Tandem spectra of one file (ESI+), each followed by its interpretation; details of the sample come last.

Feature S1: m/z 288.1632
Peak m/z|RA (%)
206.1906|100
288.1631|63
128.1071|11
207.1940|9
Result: Formula candidates: C14H26NO3S+ (79% of fragment height). Top candidate: [M+H]+ of C14H25NO3S. If C14H26NO3S+: fragment formulas: 206.1906 C14H24N+, 128.1071 C7H14NO+. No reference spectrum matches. tR 182 s.

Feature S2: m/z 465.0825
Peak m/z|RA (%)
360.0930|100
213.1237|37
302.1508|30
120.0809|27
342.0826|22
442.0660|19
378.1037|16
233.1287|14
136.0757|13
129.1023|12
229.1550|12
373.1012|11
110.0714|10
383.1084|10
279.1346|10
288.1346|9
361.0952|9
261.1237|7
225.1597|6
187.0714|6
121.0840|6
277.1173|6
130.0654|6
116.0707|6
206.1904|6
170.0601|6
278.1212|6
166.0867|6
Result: Low-mass fragments fit 166.0867 C9H12NO2+, 136.0757 C8H10NO+, 130.0654 C9H8N+, 120.0809 C8H10N+, 116.0707 C5H10NO2+, 110.0714 C5H8N3+. Formula: undetermined. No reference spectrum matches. tR 182 s.

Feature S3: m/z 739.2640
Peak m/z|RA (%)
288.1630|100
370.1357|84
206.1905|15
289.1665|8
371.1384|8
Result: Possibly a dimer of the ion at 370.1357. Formula candidates: C25H48N4O19P+ (96% of fragment height). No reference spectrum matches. tR 183 s.

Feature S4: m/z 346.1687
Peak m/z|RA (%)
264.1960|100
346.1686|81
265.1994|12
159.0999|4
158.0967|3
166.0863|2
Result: Formula candidates: C16H28NO5S+ (69% of fragment height). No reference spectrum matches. tR 205 s.

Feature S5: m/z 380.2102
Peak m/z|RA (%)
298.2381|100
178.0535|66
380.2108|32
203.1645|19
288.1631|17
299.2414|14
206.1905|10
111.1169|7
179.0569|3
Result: Low-mass fragments fit 111.1169 C8H15+. Formula candidates: C17H34NO6S+ (80% of fragment height). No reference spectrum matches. tR 223 s.

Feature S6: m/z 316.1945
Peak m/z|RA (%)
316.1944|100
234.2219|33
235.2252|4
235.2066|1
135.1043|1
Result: Formula candidates: C16H30NO3S+ (75% of fragment height). Top candidate: [M+H]+ of C16H29NO3S. If C16H30NO3S+: fragment formulas: 235.2066 C16H27O+, 234.2219 C16H28N+. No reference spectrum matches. tR 259 s.

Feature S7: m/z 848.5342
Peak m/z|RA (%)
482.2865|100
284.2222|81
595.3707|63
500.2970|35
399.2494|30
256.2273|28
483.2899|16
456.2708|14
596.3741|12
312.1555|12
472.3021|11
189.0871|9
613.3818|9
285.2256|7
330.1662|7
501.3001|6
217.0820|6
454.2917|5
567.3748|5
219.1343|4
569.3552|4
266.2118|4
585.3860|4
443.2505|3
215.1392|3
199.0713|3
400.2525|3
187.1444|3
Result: Best ion formula, uncertain: C39H74N7O13+. Confidence 0.64. tR 396 s.
Peak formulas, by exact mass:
- 500.2970 = C24H42N3O8+
- 482.2865 = C24H40N3O7+
- 472.3021 = C23H42N3O7+
- 330.1662 = C14H24N3O6+
- 312.1555 = C14H22N3O5+
- 284.2222 = C16H30NO3+
- 266.2118 = C16H28NO2+
- 256.2273 = C15H30NO2+
- 219.1343 = C9H19N2O4+
- 217.0820 = C8H13N2O5+
- 189.0871 = C7H13N2O4+

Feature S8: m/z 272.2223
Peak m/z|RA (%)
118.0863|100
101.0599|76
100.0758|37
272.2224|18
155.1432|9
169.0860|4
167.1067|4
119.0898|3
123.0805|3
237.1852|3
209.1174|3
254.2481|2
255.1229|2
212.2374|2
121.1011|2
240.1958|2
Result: C15H30NO3+; most likely C15H29NO3 as [M+H]+. No structure assigned. Confidence 0.79. tR 406 s.
Peak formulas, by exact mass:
- 272.2224 = C15H30NO3+ (precursor)
- 155.1432 = C10H19O+
- 118.0863 = C5H12NO2+
- 101.0599 = C5H9O2+
- 100.0758 = C5H10NO+

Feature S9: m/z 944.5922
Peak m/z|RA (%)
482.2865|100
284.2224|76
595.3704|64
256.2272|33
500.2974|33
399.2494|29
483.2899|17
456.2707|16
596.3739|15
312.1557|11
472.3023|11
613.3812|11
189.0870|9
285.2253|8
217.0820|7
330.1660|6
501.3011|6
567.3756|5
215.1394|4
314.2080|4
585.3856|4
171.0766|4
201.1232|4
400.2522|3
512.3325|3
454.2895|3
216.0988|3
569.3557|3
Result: C45H82N7O14+; most likely C45H81N7O14 as [M+H]+. No structure assigned. Confidence 0.71. tR 430 s.
Peak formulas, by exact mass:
- 330.1660 = C14H24N3O6+
- 312.1557 = C14H22N3O5+
- 284.2224 = C16H30NO3+
- 256.2272 = C15H30NO2+
- 217.0820 = C8H13N2O5+
- 215.1394 = C10H19N2O3+
- 189.0870 = C7H13N2O4+

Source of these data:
Organism: Pseudomonas sp. GM25
MS platform: Q Exactive
Sample: medium: R2A; extract: methanol-water (1:1); strain: Pseudomonas sp. GM25; method: C18 reverse phase, positive mode, Q Exactive; material: culture supernatant
Title: Populus trees 153 microbial isolates
